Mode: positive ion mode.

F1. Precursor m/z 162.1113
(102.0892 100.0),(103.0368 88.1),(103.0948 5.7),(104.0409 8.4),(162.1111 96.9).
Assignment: The ion is C7H16NO3+. This scan alone may not settle the call. Some main peaks are unassigned, so the spectrum may be mixed. RT = 0.3 min

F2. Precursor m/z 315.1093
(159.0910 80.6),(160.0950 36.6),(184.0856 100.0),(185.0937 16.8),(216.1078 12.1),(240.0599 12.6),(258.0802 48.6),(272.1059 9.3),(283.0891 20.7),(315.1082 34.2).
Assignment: Tentative composition C15H15N4O4+. RT = 3.3 min.
Possible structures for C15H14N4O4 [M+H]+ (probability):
COC(=O)Cn1c2nc(=O)[nH]c(=O)c-2nc2cc(C)c(C)cc21 (in silico), p=0.11
Cc1cc2nc3c(=O)n(CC(=O)O)c(=O)nc-3n(C)c2cc1C, p=0.03
not listed, p=0.86
Peaks:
159.0910 = C10H11N2+
184.0856 = C11H10N3+
315.1082 = precursor

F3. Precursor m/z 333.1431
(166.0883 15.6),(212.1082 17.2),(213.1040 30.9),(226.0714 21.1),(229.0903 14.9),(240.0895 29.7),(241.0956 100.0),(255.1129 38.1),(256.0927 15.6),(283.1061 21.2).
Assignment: C17H21N2O5+; most likely C17H20N2O5 as [M+H]+. No structure assigned. This scan alone may not settle the call. RT = 3.6 min.
Peaks:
226.0714 = C10H12NO5+
241.0956 = C14H13N2O2+ loss of C3H8O3
255.1129 = C15H15N2O2+ loss of C2H6O3
283.1061 = C16H15N2O3+ loss of CH6O2

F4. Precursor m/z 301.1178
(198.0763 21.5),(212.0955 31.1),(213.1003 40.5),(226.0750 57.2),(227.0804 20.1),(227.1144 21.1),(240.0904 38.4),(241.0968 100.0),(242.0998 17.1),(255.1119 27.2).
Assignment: C16H17N2O4+; most likely C16H16N2O4 as [M+H]+. No structure assigned. RT = 3.7 min.
Peaks:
198.0763 = C9H12NO4+
213.1003 = C13H13N2O+ loss of C3H4O3
241.0968 = C14H13N2O2+ loss of C2H4O2
255.1119 = C15H15N2O2+ loss of CH2O2

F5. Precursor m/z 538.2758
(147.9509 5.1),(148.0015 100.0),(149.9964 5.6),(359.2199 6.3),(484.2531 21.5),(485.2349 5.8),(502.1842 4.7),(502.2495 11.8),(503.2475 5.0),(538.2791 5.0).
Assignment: Tentative composition C26H45NNaO7S+. Class: Steroids and steroid derivatives. RT = 3.9 min.
Peaks:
149.9964 = C5H5NNaOS+
538.2791 = precursor

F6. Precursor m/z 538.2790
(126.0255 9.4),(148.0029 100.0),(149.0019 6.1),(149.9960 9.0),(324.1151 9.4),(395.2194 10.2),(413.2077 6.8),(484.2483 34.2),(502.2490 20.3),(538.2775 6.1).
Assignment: [M+Na]+ of C26H45NO7S; a weak lead is Taurocholic acid, CC(CCC(=O)NCCS(=O)(=O)O)C1CCC2C3C(O)CC4CC(O)CCC4(C)C3CC(O)C12C or something close to it. Class: Steroids and steroid derivatives. RT = 3.9 min.
Possible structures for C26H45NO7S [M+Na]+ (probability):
taurohyocholic acid, CC(CCC(=O)NCCS(=O)(=O)O)C1CCC2C3C(O)C(O)C4CC(O)CCC4(C)C3CCC12C, p=0.08
CC(CCC(=O)NCCS(=O)(=O)O)C1CCC2(O)C3C(O)CC4CC(O)CCC4(C)C3CCC12C, p=0.04
CC(CCC(=O)NCCS(=O)(=O)O)C1CCC2C3C(O)CC4CC(O)CCC4(C)C3(O)CCC12C, p=0.04
CC(CCC(=O)NCCS(=O)(=O)O)C1CCC2C3(O)CCC4CC(O)CCC4(C)C3CC(O)C12C, p=0.04
Taurocholic acid, CC(CCC(=O)NCCS(=O)(=O)O)C1CCC2C3C(O)CC4CC(O)CCC4(C)C3CC(O)C12C, p=0.04
not listed, p=0.76
Peaks:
149.0019 = C6H6NaOS+
538.2775 = precursor

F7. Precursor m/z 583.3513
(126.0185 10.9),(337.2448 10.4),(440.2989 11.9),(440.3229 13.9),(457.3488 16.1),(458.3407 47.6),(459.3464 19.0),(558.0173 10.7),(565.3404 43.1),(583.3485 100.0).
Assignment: Precursor loses H2O to 565.3404. Small ions: 126.0185 C5H4NO3+. Formula: undetermined. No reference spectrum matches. RT = 4.1 min

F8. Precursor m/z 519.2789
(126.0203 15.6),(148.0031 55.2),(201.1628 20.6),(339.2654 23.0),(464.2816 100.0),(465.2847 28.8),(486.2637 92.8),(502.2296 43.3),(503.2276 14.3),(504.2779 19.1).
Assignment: Tentative composition C26H44KN2O6+. This ion alone may not settle the call. RT = 4.5 min

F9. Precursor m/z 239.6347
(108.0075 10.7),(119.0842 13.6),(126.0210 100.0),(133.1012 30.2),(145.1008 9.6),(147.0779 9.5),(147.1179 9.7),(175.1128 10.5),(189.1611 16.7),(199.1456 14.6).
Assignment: Formula: undetermined. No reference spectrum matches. RT = 4.7 min

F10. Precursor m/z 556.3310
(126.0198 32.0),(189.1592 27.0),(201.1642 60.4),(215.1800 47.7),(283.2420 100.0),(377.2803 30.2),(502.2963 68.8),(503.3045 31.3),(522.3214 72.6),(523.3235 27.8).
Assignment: C29H50NO7S+; most likely C29H49NO7S as [M+H]+. No structure assigned. Class: Steroids and steroid derivatives. This scan alone may not settle the call. RT = 5.1 min.
Possible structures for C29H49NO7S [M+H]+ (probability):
CC(C(=O)CCC(C)C1CCC2C3C(O)CC4CC(O)CCC4(C)C3CCC12C)C(=O)NCCS(=O)(=O)O (in silico), p=0.20
not listed, p=0.80
Peaks:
126.0198 = C2H8NO3S+
201.1642 = C15H21+
377.2803 = C27H37O+
502.2963 = C29H44NO4S+ loss of 3 H2O

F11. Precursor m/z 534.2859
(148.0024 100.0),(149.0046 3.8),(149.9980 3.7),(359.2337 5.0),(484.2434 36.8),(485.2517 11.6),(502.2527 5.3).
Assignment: Tentative composition C27H45NNaO6S+. This scan alone may not settle the call. RT = 5.2 min.
Peaks:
502.2527 = C26H41NNaO5S+ loss of CH4O

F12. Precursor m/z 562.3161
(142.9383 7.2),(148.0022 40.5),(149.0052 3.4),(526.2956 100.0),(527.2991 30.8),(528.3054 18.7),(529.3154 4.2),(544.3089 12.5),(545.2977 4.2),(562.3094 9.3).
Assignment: Tentative composition C29H49NNaO6S+. Class: Steroids and steroid derivatives. RT = 5.4 min.
Possible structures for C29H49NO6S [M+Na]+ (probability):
CCC1C(=O)C2C3CCC(C(C)CC(C)C(=O)NCCS(=O)(=O)O)C3(C)CCC2C2(C)CCC(O)CC12, p=0.07
CC(C=CCC(C)C1CCC2C3C(O)CC4CC(O)CCC4(C)C3CCC12C)C(=O)NCCS(=O)(=O)O (in silico), p=0.06
not listed, p=0.87
Peaks:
544.3089 = C29H47NNaO5S+ loss of H2O
562.3094 = precursor

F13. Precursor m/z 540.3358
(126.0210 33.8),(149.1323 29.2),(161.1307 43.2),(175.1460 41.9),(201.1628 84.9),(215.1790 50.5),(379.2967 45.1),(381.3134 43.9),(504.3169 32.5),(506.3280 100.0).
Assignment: The ion is C29H50NO6S+. Class: Steroids and steroid derivatives. RT = 5.4 min.
Peaks:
126.0210 = C2H8NO3S+
149.1323 = C11H17+
161.1307 = C12H17+
175.1460 = C13H19+
201.1628 = C15H21+
215.1790 = C16H23+
379.2967 = C27H39O+
504.3169 = C29H46NO4S+ loss of 2 H2O

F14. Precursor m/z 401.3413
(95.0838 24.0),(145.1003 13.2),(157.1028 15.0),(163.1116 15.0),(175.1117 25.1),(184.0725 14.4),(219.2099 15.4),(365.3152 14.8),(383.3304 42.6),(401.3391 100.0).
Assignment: Precursor loses H2O to 383.3304. Formula candidates: C27H45O2+, score 0.91. Under C27H45O2+: fragment formulas: 383.3304 C27H43O+, 365.3152 C27H41+, 219.2099 C16H27+, 175.1117 C12H15O+, 163.1116 C11H15O+, 145.1003 C11H13+, 95.0838 C7H11+. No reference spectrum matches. RT = 8.0 min

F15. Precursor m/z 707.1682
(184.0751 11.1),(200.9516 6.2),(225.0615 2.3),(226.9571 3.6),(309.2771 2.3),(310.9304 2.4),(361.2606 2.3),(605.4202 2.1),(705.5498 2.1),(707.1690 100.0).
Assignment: Likely siloxane background ion. This scan alone may not settle the call. RT = 8.6 min

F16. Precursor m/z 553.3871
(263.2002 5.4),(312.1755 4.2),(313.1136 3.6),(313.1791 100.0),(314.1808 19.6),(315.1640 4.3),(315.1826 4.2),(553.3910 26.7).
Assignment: Tentative composition C30H58NaO5S+. RT = 8.9 min.
Possible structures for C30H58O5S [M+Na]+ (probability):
Didodecyl 3,3'-sulphinylbispropionate, CCCCCCCCCCCCOC(=O)CC[S+]([O-])CCC(=O)OCCCCCCCCCCCC, p=0.37
not listed, p=0.63
Peaks:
315.1640 = C16H27O4S+
553.3910 = precursor

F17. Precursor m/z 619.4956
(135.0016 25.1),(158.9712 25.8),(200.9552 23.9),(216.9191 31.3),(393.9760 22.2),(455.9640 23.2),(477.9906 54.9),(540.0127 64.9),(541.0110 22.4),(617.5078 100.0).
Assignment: Tentative composition C38H67O6+. This scan alone may not settle the call. Some main peaks are unassigned, so the spectrum may be mixed. RT = 9.4 min

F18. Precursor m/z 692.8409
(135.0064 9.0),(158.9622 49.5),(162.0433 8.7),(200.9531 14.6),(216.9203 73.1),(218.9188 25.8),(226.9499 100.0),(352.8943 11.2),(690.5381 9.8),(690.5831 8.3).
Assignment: Likely inorganic or metal-containing ion. RT = 9.5 min

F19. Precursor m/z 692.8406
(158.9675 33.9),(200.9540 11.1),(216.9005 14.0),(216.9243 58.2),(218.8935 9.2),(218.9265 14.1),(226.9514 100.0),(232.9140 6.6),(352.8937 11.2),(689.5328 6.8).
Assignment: Likely inorganic or metal-containing ion. RT = 9.6 min

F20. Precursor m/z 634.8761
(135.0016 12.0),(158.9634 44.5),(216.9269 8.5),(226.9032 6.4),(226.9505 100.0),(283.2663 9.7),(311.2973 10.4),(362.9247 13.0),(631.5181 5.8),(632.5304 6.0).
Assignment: Likely inorganic or metal-containing ion. RT = 9.7 min

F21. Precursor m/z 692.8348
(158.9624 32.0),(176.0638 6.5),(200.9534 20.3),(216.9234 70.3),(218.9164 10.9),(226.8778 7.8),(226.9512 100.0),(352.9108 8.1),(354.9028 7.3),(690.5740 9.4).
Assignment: Likely inorganic or metal-containing ion. RT = 9.7 min

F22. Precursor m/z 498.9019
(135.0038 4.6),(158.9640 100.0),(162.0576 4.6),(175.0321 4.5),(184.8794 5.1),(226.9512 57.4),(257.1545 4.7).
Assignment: Likely inorganic or metal-containing ion. This scan alone may not settle the call. RT = 9.7 min

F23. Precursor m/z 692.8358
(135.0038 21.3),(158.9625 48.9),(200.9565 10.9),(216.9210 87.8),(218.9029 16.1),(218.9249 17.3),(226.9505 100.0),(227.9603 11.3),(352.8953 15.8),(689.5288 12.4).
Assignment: Likely inorganic or metal-containing ion. RT = 9.8 min

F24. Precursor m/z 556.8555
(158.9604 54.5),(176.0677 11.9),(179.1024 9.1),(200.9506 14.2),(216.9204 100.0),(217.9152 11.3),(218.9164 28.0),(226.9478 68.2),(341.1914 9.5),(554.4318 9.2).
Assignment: Likely inorganic or metal-containing ion. RT = 9.9 min

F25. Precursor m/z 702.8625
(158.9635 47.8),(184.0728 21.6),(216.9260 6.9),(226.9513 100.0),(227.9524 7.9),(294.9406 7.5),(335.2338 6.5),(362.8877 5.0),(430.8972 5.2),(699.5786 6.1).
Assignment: Likely salt cluster ion: C7H14O21P2Na9+. This scan alone may not settle the call. RT = 10.0 min

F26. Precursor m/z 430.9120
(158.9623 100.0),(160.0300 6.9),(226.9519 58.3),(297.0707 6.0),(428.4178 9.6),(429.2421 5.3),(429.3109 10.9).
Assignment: Likely inorganic or metal-containing ion. RT = 10.0 min

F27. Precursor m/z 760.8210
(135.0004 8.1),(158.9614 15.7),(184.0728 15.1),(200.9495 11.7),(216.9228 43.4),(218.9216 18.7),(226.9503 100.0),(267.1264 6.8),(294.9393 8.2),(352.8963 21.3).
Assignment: Likely salt cluster ion: C10H10O20ClNa12+. RT = 10.0 min

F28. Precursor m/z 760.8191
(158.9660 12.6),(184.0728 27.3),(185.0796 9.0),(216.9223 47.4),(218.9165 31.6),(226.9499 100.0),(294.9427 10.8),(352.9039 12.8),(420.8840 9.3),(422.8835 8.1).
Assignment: Likely salt cluster ion: C10H10O20ClNa12+. RT = 10.1 min

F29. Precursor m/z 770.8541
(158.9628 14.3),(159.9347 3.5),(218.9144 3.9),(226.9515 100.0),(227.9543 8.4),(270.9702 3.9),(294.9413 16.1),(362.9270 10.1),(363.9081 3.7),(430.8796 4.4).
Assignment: Likely salt cluster ion: C11H7O18F6Na10+. RT = 10.1 min

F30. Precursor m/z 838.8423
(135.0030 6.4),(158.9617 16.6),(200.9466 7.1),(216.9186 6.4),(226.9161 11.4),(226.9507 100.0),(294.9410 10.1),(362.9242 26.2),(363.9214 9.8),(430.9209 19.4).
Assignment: Likely salt cluster ion: C12H8O20F6Na11+. RT = 10.3 min

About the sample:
Source given for the study: animalia
Mass spectrometer: maXis
Preparation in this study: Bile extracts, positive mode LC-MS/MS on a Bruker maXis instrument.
Method: positive mode LC-MS/MS, maXis
Material: bile
Dataset: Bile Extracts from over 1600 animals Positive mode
Tags: Bile Acids, Animals, Bile Salts
